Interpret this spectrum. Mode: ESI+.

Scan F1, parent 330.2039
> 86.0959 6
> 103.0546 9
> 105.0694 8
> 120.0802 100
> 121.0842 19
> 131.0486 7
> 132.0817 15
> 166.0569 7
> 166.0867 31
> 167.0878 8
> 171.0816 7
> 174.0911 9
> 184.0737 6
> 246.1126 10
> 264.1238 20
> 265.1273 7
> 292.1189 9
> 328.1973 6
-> Fragments with one fitting formula: 120.0802 C8H10N+, 105.0694 C8H9+, 103.0546 C8H7+, 86.0959 C5H12N+. Possible markers: 120.0802 (phenylalanine immonium). RT = 0.5 min

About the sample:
Organism or sample type: Mus musculus
MS platform: maXis
This injection: time: day after treatment: d13; method: C18 reverse phase, positive ESI LC-MS/MS; material: feces; treatment stage: Post-treatment; treatment: drinking water only (control)
Accession: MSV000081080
